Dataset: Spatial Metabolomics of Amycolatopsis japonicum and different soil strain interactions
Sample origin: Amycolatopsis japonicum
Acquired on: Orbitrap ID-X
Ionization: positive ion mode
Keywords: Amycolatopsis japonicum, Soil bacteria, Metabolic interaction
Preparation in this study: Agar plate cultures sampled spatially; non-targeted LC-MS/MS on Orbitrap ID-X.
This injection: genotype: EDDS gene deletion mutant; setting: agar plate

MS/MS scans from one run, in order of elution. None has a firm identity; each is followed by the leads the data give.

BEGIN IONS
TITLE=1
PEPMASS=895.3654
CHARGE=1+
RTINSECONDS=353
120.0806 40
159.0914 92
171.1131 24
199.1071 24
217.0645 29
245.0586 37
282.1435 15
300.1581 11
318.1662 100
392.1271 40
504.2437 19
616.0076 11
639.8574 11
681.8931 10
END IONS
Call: Fragments with one fitting formula: 159.0914 C10H11N2+, 120.0806 C8H10N+.

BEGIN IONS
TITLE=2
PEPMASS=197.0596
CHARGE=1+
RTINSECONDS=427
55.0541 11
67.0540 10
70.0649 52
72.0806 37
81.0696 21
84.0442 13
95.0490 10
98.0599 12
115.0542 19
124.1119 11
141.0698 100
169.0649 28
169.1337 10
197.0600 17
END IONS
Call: Mass differences fit CO to 169.0649. Fragments with one fitting formula: 141.0698 C11H9+, 115.0542 C9H7+, 72.0806 C4H10N+, 70.0649 C4H8N+, 55.0541 C4H7+.

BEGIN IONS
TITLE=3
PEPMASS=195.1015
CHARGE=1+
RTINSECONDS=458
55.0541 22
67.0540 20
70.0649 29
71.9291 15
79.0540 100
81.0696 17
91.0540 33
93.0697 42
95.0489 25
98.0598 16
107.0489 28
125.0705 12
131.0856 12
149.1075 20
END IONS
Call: Mass differences fit CH2O2 + H2O to 131.0856. Fragments with one fitting formula: 149.1075 C9H13N2+, 131.0856 C10H11+, 125.0705 C6H9N2O+, 107.0489 C7H7O+, 95.0489 C6H7O+, 93.0697 C7H9+, 91.0540 C7H7+, 81.0696 C6H9+, 79.0540 C6H7+, 70.0649 C4H8N+, 67.0540 C5H7+, 55.0541 C4H7+.
